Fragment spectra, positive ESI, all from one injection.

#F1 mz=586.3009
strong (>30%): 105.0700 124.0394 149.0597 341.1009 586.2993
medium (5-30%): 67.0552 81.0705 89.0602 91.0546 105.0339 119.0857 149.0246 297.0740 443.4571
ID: Low-mass fragments fit 124.0394 C6H6NO2+, 119.0857 C9H11+, 105.0700 C8H9+, 91.0546 C7H7+, 89.0602 C4H9O2+, 81.0705 C6H9+. Possible markers: 91.0546 (benzyl or tropylium), 89.0602 (polyethylene glycol unit). CE 27.5.

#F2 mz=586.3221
strong (>30%): 62.0608 [C2H8NO+] 338.2686 [C20H36NO3+]
medium (5-30%): 67.0550 [C5H7+] 79.0548 [C6H7+] 81.0704 [C6H9+] 91.0548 [C7H7+] 93.0705 [C7H9+] 95.0859 [C7H11+] 105.0702 [C8H9+] 119.0858 [C9H11+] 121.1013 [C9H13+] 124.0394 [C6H6NO2+] 133.1012 [C10H13+] 320.2579 [C20H34NO2+]
ID: Tentative composition C29H48NO11+. CE 27.5.

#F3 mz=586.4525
strong (>30%): 57.0708 [C4H9+] 89.0603 [C4H9O2+] 133.0860 [C6H13O3+]
medium (5-30%): 71.0863 [C5H11+] 73.0655 [C4H9O+] 85.1018 [C6H13+] 87.0447 [C4H7O2+] 105.0702 [C8H9+] 117.0916 [C6H13O2+] 177.1124 [C8H17O4+] 243.2323 [C15H31O2+]
weak (<5%): 199.2053 287.2577 569.4232
ID: [M+NH4]+ of C29H60O10; a weak lead is CCCCCCCCCCCOCCOCCOCCOCCOCCOCCOCCOCCOCCO or something close to it. Class: Organooxygen compounds. CE 27.5.
Possible structures for C29H60O10 [M+NH4]+ (probability): CCCCCCCCCCCOCCOCCOCCOCCOCCOCCOCCOCCOCCO, p=0.62; something else, p=0.38

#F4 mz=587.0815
strong (>30%): 121.0286 [C7H5O2+] 419.0757 [C23H15O8+] 587.0813 [C30H19O13+ precursor]
medium (5-30%): 169.0131 [C7H5O5+] 187.0238 [C7H7O6+] 301.0340 [C15H9O7+] 445.0547 [C24H13O9+]
weak (<5%): 68.9979 [C3HO2+] 123.0078 215.0337 [C12H7O4+] 227.0334 [C13H7O4+] 255.0285 273.0388 [C14H9O6+] 283.0235
ID: Likely formula C30H18O13 ([M+H]+, ion C30H19O13+). CE 27.5.

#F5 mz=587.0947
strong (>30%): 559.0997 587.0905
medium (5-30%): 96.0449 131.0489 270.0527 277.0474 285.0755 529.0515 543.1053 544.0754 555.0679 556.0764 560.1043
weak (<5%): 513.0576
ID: Neutral losses: CO to 559.0997, CO2 to 543.1053. Low-mass fragments fit 96.0449 C5H6NO+. CE 27.5.

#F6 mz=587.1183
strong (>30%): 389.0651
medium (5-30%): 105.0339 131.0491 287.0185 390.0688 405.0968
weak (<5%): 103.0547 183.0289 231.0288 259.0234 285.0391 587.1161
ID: Formula candidates: C31H23O12+ (100% of fragment height). The first would be C31H22O12 as [M+H]+. Under C31H23O12+: assigned ions: 405.0968 C23H17O7+, 389.0651 C22H13O7+, 183.0289 C8H7O5+, 131.0491 C9H7O+, 105.0339 C7H5O+. CE 27.5.

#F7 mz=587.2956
strong (>30%): 124.0394 [C6H6NO2+]
weak (<5%): 80.0502 96.0450 313.1796 556.2524
ID: Tentative composition C31H43N2O9+. CE 27.5.
Possible structures for C31H39NO9 [M+NH4]+ (probability): CC1=CCC(OC(=O)c2cccnc2)C2C1(C)C1OC(O)(C(C)C)C(=O)OC1C1(C)OC3(CCC21C)COC(=O)C3, p=0.11; something else, p=0.89

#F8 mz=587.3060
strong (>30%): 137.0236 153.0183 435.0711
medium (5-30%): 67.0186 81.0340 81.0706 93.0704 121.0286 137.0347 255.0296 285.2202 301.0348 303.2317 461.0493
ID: Low-mass fragments fit 93.0704 C7H9+, 81.0340 C5H5O+. CE 27.5.

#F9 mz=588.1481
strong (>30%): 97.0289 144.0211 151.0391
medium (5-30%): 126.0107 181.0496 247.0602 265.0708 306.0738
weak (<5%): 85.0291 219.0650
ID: Low-mass fragments fit 97.0289 C5H5O2+. Formula candidates: C24H31NO14P+ (94% of fragment height); C29H27NNaO11+ (94% of fragment height). CE 27.5.

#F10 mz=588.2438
strong (>30%): 124.0395 [C6H6NO2+]
medium (5-30%): 81.0341 [C5H5O+] 109.0287 [C6H5O2+] 173.1325 [C13H17+]
weak (<5%): 80.0501 [C5H6N+] 96.0451 [C5H6NO+] 105.0704 106.0291 [C6H4NO+] 119.0857 127.0394 131.0855 145.1014 157.1011 250.0715
ID: Tentative composition C30H38NO11+. CE 27.5.

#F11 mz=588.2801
strong (>30%): 124.0394 [C6H6NO2+]
medium (5-30%): 197.1324 [C15H17+] 235.1480 [C18H19+] 345.2054 [C21H29O4+]
weak (<5%): 80.0500 [C5H6N+] 83.0497 96.0449 [C5H6NO+] 119.0859 [C9H11+] 201.1273 [C14H17O+] 211.1480 253.1585 295.1696 313.1800 327.1954
ID: Tentative composition C31H42NO10+. CE 27.5.

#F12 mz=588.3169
strong (>30%): 89.0603 124.0395 450.2636 [C28H36NO4+] 468.2743 [C28H38NO5+]
medium (5-30%): 57.0707 [C4H9+] 71.0862 [C5H11+] 81.0705 [C6H9+] 105.0701 [C8H9+] 106.0291 119.0859 [C9H11+] 133.0860 171.1169 [C13H15+] 185.1326 [C14H17+] 528.2952 [C30H42NO7+ (loss of C2H4O2)]
ID: Tentative composition C32H46NO9+. CE 27.5.

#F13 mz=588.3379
strong (>30%): 57.0708 [C4H9+] 81.0705 [C6H9+] 85.0654 [C5H9O+] 93.0704 [C7H9+] 107.0859 [C8H11+] 119.0858 [C9H11+] 135.1169 [C10H15+] 145.1012 [C11H13+] 187.1482 [C14H19+] 237.1847 [C15H25O2+]
medium (5-30%): 105.0701 [C8H9+] 109.1014 [C8H13+] 131.0856 [C10H11+] 159.1168 [C12H15+]
ID: [M+NH4]+ of C29H46O11; probably C=C1C(OC2OC(CO)C(O)C(O)C2O)CC2C(C)(C)C(O)CCC2(C)C1CCC(C)=CCOC(=O)CC(=O)O or a near isomer. CE 27.5.
Possible structures for C29H46O11 [M+NH4]+ (probability): C=C1C(OC2OC(CO)C(O)C(O)C2O)CC2C(C)(C)C(O)CCC2(C)C1CCC(C)=CCOC(=O)CC(=O)O, p=0.27; something else, p=0.73

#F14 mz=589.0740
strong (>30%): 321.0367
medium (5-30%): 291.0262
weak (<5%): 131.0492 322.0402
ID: Formula candidates: C26H22O14P+ (100% of fragment height); C31H18NaO11+ (100% of fragment height). CE 27.5.

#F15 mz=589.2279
strong (>30%): 121.0286 [C7H5O2+] 138.0549 497.1804 [C27H29O9+ (loss of C3H8O3)] 589.2275 [C30H37O12+ precursor]
medium (5-30%): 239.0701 [C15H11O3+] 251.0703 [C16H11O3+] 267.0652 [C16H11O4+] 335.1640 [C22H23O3+] 363.1596 [C23H23O4+] 405.0608 451.1757 [C26H27O7+] 479.1698 [C27H27O8+] 527.2277 [C29H35O9+ (loss of CH2O3)] 571.2173 [C30H35O11+ (loss of H2O)]
ID: Likely formula C30H36O12 ([M+H]+, ion C30H37O12+). CE 27.5.

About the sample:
Source given for the study: Scutellaria barbata
Acquired on: Q Exactive
Data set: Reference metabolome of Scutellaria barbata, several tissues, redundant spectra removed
